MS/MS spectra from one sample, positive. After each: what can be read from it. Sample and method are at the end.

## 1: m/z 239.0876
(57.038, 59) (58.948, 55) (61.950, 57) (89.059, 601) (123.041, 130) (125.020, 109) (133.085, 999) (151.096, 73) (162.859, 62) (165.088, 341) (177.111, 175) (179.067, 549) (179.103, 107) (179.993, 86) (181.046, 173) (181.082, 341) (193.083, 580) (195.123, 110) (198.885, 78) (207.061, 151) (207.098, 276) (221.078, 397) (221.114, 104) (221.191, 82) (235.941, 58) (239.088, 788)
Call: Losses from the precursor: H2O to 221.078, CH2O2 to 193.083, C2H4O2 to 179.067, C2H2O3 to 165.088. Tentative formulas, best first: C7H15N2O7+, score 0.74. The first would be C7H14N2O7 as [M+H]+. Under C7H15N2O7+: main product ions: 221.078 C7H13N2O6+, 207.061 C6H11N2O6+, 193.083 C6H13N2O5+, 181.082 C5H13N2O5+, 181.046 C4H9N2O6+, 179.067 C5H11N2O5+, 165.088 C5H13N2O4+, 151.096 C6H15O4+, 133.085 C6H13O3+, 123.041 C2H7N2O4+, 89.059 C4H9O2+.

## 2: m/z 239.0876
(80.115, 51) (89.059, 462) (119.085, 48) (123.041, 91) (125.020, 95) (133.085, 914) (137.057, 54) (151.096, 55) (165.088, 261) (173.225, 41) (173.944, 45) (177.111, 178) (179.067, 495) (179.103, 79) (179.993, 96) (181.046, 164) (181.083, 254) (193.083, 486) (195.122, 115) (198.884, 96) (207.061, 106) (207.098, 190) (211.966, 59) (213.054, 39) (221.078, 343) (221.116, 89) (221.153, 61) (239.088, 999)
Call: Losses from the precursor: H2O to 221.078, CH2O2 to 193.083, C2H4O2 to 179.067, C2H2O3 to 165.088. By mass alone: 89.059 C4H9O2+. Possible markers: 89.059 (polyethylene glycol unit).

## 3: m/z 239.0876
(89.059, 434)[C4H9O2+ (C4H2N6O lost)] (100.986, 54) (113.058, 55) (123.041, 110) (125.020, 83) (133.085, 870) (151.094, 86) (165.088, 290)[C6H9N6+ (C2H2O3 lost)] (177.088, 57)[C7H9N6+ (CH2O3 lost)] (177.111, 141) (179.067, 535)[C6H7N6O+ (C2H4O2 lost)] (179.103, 110) (179.993, 94) (181.046, 228) (181.083, 310)[C6H9N6O+ (C2H2O2 lost)] (193.083, 530)[C7H9N6O+ (CH2O2 lost)] (195.056, 58) (195.121, 80) (198.888, 133) (199.968, 58) (201.198, 82) (204.897, 58) (207.062, 150)[C7H7N6O2+ (CH4O lost)] (207.098, 215) (211.964, 89) (221.078, 356)[C8H9N6O2+ (H2O lost)] (221.116, 68) (239.088, 999)[precursor]
Call: Ion formula probably C8H11N6O3+. Estimated probability 0.58.
Candidates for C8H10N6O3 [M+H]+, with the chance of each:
  2-hydroxy-2,2-bis(2-methyl-1,2,4-triazol-3-yl)acetic acid, Cn1ncnc1C(O)(C(=O)O)c1ncnn1C: 0.43
  other: 0.57

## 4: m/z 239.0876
(89.059, 535)[C4H9O2+ (C6H7NaO3 lost)] (110.115, 37) (116.111, 42) (123.041, 94)[C5H8NaO2+ (C5H8O3 lost)] (125.020, 86)[C4H6NaO3+ (C6H10O2 lost)] (133.085, 939)[C6H13O3+ (C4H3NaO2 lost)] (137.056, 41)[C6H10NaO2+ (C4H6O3 lost)] (151.096, 104)[C6H15O4+ (C4HNaO lost)] (152.100, 37) (165.088, 260)[C8H14NaO2+ (C2H2O3 lost)] (177.111, 178) (179.067, 429)[C8H12NaO3+ (C2H4O2 lost)] (179.103, 63) (179.993, 103) (181.046, 188)[C7H10NaO4+ (C3H6O lost)] (181.082, 246)[C8H14NaO3+ (C2H2O2 lost)] (193.083, 432)[C9H14NaO3+ (CH2O2 lost)] (195.122, 106) (204.961, 35) (207.062, 89)[C9H12NaO4+ (CH4O lost)] (207.099, 217) (210.034, 36) (211.965, 65) (221.077, 250)[C10H14NaO4+ (H2O lost)] (221.114, 90) (221.152, 40) (231.861, 37) (239.088, 999)[precursor]
Call: Ion formula probably C10H16NaO5+. The call may need more than this one scan. Estimated probability 0.50.

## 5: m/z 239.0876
(86.925, 39) (89.059, 454)[C4H9O2+ (C6H7NaO3 lost)] (123.041, 73)[C5H8NaO2+ (C5H8O3 lost)] (125.020, 97)[C4H6NaO3+ (C6H10O2 lost)] (133.085, 910)[C6H13O3+ (C4H3NaO2 lost)] (151.072, 46)[C7H12NaO2+ (C3H4O3 lost)] (151.096, 83)[C6H15O4+ (C4HNaO lost)] (164.164, 36) (165.088, 222)[C8H14NaO2+ (C2H2O3 lost)] (177.111, 173) (179.067, 416)[C8H12NaO3+ (C2H4O2 lost)] (179.103, 77) (179.993, 92) (181.047, 150)[C7H10NaO4+ (C3H6O lost)] (181.082, 235)[C8H14NaO3+ (C2H2O2 lost)] (193.083, 380)[C9H14NaO3+ (CH2O2 lost)] (195.122, 102) (198.883, 52) (201.209, 40) (207.062, 118)[C9H12NaO4+ (CH4O lost)] (207.099, 200) (211.966, 43) (220.948, 37) (221.078, 263)[C10H14NaO4+ (H2O lost)] (221.115, 82) (221.153, 44) (221.190, 53) (239.088, 999)[precursor]
Call: Ion formula probably C10H16NaO5+. The call may need more than this one scan. Estimated probability 0.54.

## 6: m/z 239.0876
(58.042, 56) (75.954, 57) (86.929, 74) (89.059, 549)[C4H9O2+ (C6H7NaO3 lost)] (108.042, 57) (110.134, 58) (123.041, 158)[C5H8NaO2+ (C5H8O3 lost)] (125.020, 83)[C4H6NaO3+ (C6H10O2 lost)] (128.166, 59) (133.085, 878)[C6H13O3+ (C4H3NaO2 lost)] (151.096, 89)[C6H15O4+ (C4HNaO lost)] (165.088, 366)[C8H14NaO2+ (C2H2O3 lost)] (177.112, 140) (179.067, 591)[C8H12NaO3+ (C2H4O2 lost)] (179.103, 100) (179.993, 149) (181.046, 205)[C7H10NaO4+ (C3H6O lost)] (181.083, 318)[C8H14NaO3+ (C2H2O2 lost)] (193.083, 597)[C9H14NaO3+ (CH2O2 lost)] (195.122, 132) (198.887, 146) (207.062, 160)[C9H12NaO4+ (CH4O lost)] (207.098, 184) (211.965, 82) (221.078, 323)[C10H14NaO4+ (H2O lost)] (221.115, 88) (221.152, 79) (239.088, 999)[precursor]
Call: Ion formula probably C10H16NaO5+. The call may need more than this one scan. Estimated probability 0.51.

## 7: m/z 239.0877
(86.924, 48) (89.059, 565)[C4H9O2+ (C6H7NaO3 lost)] (109.079, 50) (119.085, 53)[C9H11+ (CH5NaO5 lost)] (123.041, 94)[C5H8NaO2+ (C5H8O3 lost)] (125.021, 100)[C4H6NaO3+ (C6H10O2 lost)] (133.085, 999)[C6H13O3+ (C4H3NaO2 lost)] (137.057, 53)[C6H10NaO2+ (C4H6O3 lost)] (151.073, 68)[C7H12NaO2+ (C3H4O3 lost)] (151.096, 65)[C6H15O4+ (C4HNaO lost)] (165.088, 265)[C8H14NaO2+ (C2H2O3 lost)] (177.111, 219) (179.067, 476)[C8H12NaO3+ (C2H4O2 lost)] (179.104, 102) (179.993, 95) (181.046, 158)[C7H10NaO4+ (C3H6O lost)] (181.083, 246)[C8H14NaO3+ (C2H2O2 lost)] (193.083, 486)[C9H14NaO3+ (CH2O2 lost)] (195.122, 95) (198.882, 84) (201.259, 55) (207.062, 98)[C9H12NaO4+ (CH4O lost)] (207.099, 213) (211.964, 66) (221.078, 325)[C10H14NaO4+ (H2O lost)] (221.114, 93) (221.186, 48) (239.088, 829)[precursor]
Call: Ion formula probably C10H16NaO5+. Estimated probability 0.57.

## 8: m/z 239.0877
(76.935, 43) (77.996, 42) (86.928, 52) (89.059, 409)[C4H9O2+ (C6H7NaO3 lost)] (99.064, 43) (123.041, 85)[C5H8NaO2+ (C5H8O3 lost)] (125.020, 116)[C4H6NaO3+ (C6H10O2 lost)] (130.059, 45) (133.085, 725)[C6H13O3+ (C4H3NaO2 lost)] (151.095, 63)[C6H15O4+ (C4HNaO lost)] (165.088, 270)[C8H14NaO2+ (C2H2O3 lost)] (166.134, 54) (177.111, 126) (179.067, 442)[C8H12NaO3+ (C2H4O2 lost)] (179.103, 106) (179.992, 89) (181.046, 149)[C7H10NaO4+ (C3H6O lost)] (181.083, 244)[C8H14NaO3+ (C2H2O2 lost)] (193.083, 433)[C9H14NaO3+ (CH2O2 lost)] (195.122, 56) (207.062, 72)[C9H12NaO4+ (CH4O lost)] (207.098, 206) (221.042, 42) (221.078, 282)[C10H14NaO4+ (H2O lost)] (221.114, 72) (221.153, 56) (221.190, 43) (239.088, 999)[precursor]
Call: Ion formula probably C10H16NaO5+. The call may need more than this one scan. Estimated probability 0.55.

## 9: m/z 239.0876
(56.072, 47) (89.059, 529)[C4H9O2+ (C6H7NaO3 lost)] (123.041, 111)[C5H8NaO2+ (C5H8O3 lost)] (123.125, 48) (123.914, 51) (125.020, 107)[C4H6NaO3+ (C6H10O2 lost)] (133.085, 999)[C6H13O3+ (C4H3NaO2 lost)] (144.113, 46) (151.096, 78)[C6H15O4+ (C4HNaO lost)] (154.976, 45) (165.088, 264)[C8H14NaO2+ (C2H2O3 lost)] (176.143, 45) (177.111, 155) (179.067, 485)[C8H12NaO3+ (C2H4O2 lost)] (179.104, 65) (179.993, 118) (181.046, 203)[C7H10NaO4+ (C3H6O lost)] (181.083, 260)[C8H14NaO3+ (C2H2O2 lost)] (193.083, 504)[C9H14NaO3+ (CH2O2 lost)] (195.122, 88) (198.884, 76) (207.063, 126)[C9H12NaO4+ (CH4O lost)] (207.099, 254) (221.077, 326)[C10H14NaO4+ (H2O lost)] (221.116, 107) (221.153, 55) (235.220, 48) (239.088, 588)[precursor]
Call: Ion formula probably C10H16NaO5+. The call may need more than this one scan. Estimated probability 0.50.

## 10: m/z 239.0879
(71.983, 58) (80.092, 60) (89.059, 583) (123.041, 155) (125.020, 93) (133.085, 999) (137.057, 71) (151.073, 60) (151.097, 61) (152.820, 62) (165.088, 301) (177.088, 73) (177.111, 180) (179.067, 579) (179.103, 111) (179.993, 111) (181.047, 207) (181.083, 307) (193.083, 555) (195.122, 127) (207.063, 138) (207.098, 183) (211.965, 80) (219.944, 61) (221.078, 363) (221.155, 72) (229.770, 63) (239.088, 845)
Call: Losses from the precursor: H2O to 221.078, CH2O2 to 193.083, C2H4O2 to 179.067, C2H2O3 to 165.088. By mass alone: 89.059 C4H9O2+. Possible markers: 89.059 (polyethylene glycol unit). Tentative formulas, best first: C10H16NaO5+, score 0.18.

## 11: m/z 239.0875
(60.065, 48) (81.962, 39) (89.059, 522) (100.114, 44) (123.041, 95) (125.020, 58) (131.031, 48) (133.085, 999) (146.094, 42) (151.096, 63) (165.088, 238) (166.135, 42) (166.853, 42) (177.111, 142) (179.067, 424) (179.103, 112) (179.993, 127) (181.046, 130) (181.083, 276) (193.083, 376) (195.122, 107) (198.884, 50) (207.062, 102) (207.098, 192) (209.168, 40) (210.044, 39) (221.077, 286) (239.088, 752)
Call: Losses from the precursor: H2O to 221.077, CH2O2 to 193.083, C2H4O2 to 179.067, C2H2O3 to 165.088. By mass alone: 89.059 C4H9O2+. Possible markers: 89.059 (polyethylene glycol unit). Tentative formulas, best first: C10H16NaO5+, score 0.14.

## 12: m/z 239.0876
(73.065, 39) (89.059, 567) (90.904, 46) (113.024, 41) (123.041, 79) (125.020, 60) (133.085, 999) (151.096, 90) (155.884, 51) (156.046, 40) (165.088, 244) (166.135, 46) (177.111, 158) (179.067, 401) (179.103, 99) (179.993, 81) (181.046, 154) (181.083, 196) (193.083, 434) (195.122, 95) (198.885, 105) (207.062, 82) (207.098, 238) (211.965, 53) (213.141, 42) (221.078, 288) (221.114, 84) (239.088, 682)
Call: Losses from the precursor: H2O to 221.078, CH2O2 to 193.083, C2H4O2 to 179.067, C2H2O3 to 165.088. Tentative formulas, best first: C7H15N2O7+, score 0.75. The first would be C7H14N2O7 as [M+H]+. Under C7H15N2O7+: peaks explained: 221.078 C7H13N2O6+, 207.062 C6H11N2O6+, 193.083 C6H13N2O5+, 181.083 C5H13N2O5+, 181.046 C4H9N2O6+, 179.067 C5H11N2O5+, 165.088 C5H13N2O4+, 151.096 C6H15O4+, 133.085 C6H13O3+, 123.041 C2H7N2O4+, 113.024 C5H5O3+, 89.059 C4H9O2+.

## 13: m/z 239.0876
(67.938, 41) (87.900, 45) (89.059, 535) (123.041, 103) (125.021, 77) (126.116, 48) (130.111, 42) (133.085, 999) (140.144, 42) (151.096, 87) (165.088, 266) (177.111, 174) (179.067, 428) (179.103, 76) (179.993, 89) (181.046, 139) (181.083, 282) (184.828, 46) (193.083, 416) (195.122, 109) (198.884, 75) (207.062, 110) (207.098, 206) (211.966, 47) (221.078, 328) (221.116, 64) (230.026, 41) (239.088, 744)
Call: Losses from the precursor: H2O to 221.078, CH2O2 to 193.083, C2H4O2 to 179.067, C2H2O3 to 165.088. By mass alone: 89.059 C4H9O2+. Possible markers: 89.059 (polyethylene glycol unit).

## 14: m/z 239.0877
(65.946, 63) (78.030, 70) (89.059, 392)[C4H9O2+ (C6H7NaO3 lost)] (123.041, 134)[C5H8NaO2+ (C5H8O3 lost)] (125.020, 96)[C4H6NaO3+ (C6H10O2 lost)] (133.085, 621)[C6H13O3+ (C4H3NaO2 lost)] (151.097, 67)[C6H15O4+ (C4HNaO lost)] (165.088, 264)[C8H14NaO2+ (C2H2O3 lost)] (177.111, 85) (179.067, 571)[C8H12NaO3+ (C2H4O2 lost)] (179.103, 124) (179.993, 118) (181.046, 225)[C7H10NaO4+ (C3H6O lost)] (181.082, 296)[C8H14NaO3+ (C2H2O2 lost)] (193.083, 583)[C9H14NaO3+ (CH2O2 lost)] (195.099, 71)[C9H16NaO3+ (CO2 lost)] (195.122, 72) (201.206, 54) (207.063, 168)[C9H12NaO4+ (CH4O lost)] (207.098, 225) (209.974, 56) (211.963, 57) (221.041, 68) (221.078, 384)[C10H14NaO4+ (H2O lost)] (221.114, 70) (221.154, 58) (221.189, 57) (239.088, 999)[precursor]
Call: Ion formula probably C10H16NaO5+. The call may need more than this one scan. Estimated probability 0.54.

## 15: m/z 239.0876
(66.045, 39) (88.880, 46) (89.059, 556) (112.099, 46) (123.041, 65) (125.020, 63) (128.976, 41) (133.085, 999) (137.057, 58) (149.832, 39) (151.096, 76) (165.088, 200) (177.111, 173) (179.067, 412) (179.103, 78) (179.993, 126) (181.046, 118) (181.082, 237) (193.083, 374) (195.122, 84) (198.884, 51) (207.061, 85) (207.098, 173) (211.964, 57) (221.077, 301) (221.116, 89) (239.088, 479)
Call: Losses from the precursor: H2O to 221.077, CH2O2 to 193.083, C2H4O2 to 179.067, C2H2O3 to 165.088. By mass alone: 89.059 C4H9O2+. Possible markers: 89.059 (polyethylene glycol unit).

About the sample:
MS platform: LTQ Orbitrap
Study design: Reference polyphenol standards (flavonoids) were analysed by direct infusion nanoESI with multi-stage MSn fragmentation to build spectral trees. The aim is compound differentiation and annotation, not a biological comparison.
Extract: 75% methanol with 0.1% formic acid
Material: polyphenol standard compound
Run type: standard
Data set: MSn study of polyphenol standards
Keywords: Reference compounds, Standards, Polyphenols, Flavonoids, MSn fragmentation, Spectral trees
Repository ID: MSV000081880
